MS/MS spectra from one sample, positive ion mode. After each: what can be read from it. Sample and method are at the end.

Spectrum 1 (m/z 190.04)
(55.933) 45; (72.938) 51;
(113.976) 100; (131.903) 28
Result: Reads as inorganic or metal-containing ion. This scan alone may not settle the call. It comes off at 2.0 min.

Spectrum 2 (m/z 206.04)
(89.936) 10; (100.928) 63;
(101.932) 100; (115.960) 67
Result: Reads as inorganic or metal-containing ion. This scan alone may not settle the call. It comes off at 2.0 min.

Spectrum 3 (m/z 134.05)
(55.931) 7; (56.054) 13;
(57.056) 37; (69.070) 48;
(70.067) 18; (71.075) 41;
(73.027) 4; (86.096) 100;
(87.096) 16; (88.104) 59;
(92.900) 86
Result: Reads as inorganic or metal-containing ion. This scan alone may not settle the call. It comes off at 2.0 min.

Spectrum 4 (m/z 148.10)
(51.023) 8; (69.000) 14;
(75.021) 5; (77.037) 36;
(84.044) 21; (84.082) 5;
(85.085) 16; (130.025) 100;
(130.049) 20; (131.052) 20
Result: Reads as inorganic or metal-containing ion. This scan alone may not settle the call. It comes off at 2.0 min.

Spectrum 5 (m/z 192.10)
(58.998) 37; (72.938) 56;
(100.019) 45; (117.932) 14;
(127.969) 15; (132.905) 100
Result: Reads as inorganic or metal-containing ion. This scan alone may not settle the call. It comes off at 2.0 min.

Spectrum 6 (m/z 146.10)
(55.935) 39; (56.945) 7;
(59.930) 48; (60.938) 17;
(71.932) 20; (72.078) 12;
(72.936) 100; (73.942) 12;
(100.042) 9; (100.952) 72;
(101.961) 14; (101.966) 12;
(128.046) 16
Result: Reads as inorganic or metal-containing ion. It comes off at 2.0 min.

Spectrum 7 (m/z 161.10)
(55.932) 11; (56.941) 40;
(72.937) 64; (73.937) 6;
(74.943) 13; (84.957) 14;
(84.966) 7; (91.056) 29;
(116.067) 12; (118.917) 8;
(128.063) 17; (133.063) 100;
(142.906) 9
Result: Reads as inorganic or metal-containing ion. This scan alone may not settle the call. It comes off at 2.1 min.

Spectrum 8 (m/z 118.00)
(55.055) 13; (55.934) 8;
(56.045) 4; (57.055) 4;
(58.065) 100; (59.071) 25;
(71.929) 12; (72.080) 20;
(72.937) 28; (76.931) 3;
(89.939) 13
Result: Reads as inorganic or metal-containing ion. This scan alone may not settle the call. It comes off at 2.1 min.

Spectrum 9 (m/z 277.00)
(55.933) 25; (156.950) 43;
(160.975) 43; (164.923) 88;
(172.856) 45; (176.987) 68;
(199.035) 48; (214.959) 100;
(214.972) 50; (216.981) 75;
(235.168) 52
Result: Reads as inorganic or metal-containing ion. This scan alone may not settle the call. The spectrum may be mixed. It comes off at 2.1 min.

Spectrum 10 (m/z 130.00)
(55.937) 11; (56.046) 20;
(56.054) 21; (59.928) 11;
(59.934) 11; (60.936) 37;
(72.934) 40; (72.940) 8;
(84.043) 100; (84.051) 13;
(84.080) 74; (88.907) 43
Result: Reads as inorganic or metal-containing ion. This scan alone may not settle the call. It comes off at 2.1 min.

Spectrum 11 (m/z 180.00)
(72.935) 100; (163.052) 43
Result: Reads as inorganic or metal-containing ion. This scan alone may not settle the call. It comes off at 2.1 min.

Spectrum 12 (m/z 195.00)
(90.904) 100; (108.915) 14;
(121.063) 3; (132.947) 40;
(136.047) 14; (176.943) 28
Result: Reads as inorganic or metal-containing ion. It comes off at 2.1 min.

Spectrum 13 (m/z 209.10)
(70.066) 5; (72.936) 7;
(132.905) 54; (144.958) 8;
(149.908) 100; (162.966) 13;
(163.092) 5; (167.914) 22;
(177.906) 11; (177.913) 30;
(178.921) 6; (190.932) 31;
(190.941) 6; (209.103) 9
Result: Reads as inorganic or metal-containing ion. It comes off at 2.1 min.

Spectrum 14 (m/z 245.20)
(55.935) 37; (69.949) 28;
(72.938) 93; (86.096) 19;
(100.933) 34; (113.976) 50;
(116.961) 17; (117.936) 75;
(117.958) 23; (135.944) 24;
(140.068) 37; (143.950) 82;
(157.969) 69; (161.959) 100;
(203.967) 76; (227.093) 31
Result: Reads as inorganic or metal-containing ion. It comes off at 2.1 min.

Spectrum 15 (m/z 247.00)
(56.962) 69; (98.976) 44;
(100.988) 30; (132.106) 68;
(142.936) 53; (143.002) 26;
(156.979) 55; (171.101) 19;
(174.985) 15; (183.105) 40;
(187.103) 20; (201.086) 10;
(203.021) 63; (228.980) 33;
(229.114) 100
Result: Reads as inorganic or metal-containing ion. This scan alone may not settle the call. It comes off at 2.1 min.

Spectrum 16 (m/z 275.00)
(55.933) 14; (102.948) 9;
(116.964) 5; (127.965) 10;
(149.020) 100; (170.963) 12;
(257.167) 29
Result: Reads as inorganic or metal-containing ion. This scan alone may not settle the call. It comes off at 2.1 min.

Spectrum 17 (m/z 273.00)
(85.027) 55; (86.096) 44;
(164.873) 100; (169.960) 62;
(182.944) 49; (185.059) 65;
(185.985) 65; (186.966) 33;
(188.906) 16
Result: Reads as inorganic or metal-containing ion. This scan alone may not settle the call. It comes off at 2.1 min.

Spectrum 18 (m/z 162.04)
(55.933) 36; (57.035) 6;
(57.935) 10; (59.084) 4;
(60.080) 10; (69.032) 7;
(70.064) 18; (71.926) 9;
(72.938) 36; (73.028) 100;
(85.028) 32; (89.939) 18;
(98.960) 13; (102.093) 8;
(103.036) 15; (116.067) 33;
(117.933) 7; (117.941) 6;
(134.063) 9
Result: Fragments with one fitting formula: 85.028 C4H5O2+. No confident formula. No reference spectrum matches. The spectrum may be mixed. It comes off at 2.1 min.

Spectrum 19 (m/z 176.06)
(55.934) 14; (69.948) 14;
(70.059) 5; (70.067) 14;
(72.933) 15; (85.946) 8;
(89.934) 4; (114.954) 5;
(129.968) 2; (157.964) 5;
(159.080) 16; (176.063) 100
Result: Reads as inorganic or metal-containing ion. This scan alone may not settle the call. It comes off at 2.1 min.

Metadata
Organism or sample type: Mus musculus
MS platform: ABI Sciex 5600 TripleTOF
Sample metadata: genotype: wild type; material: serum; treatment: none (chow diet); chromatography: Reversed phase; ACQUITY UPLC BEH C18 (100 x 2.1mm,1.7um)
Study: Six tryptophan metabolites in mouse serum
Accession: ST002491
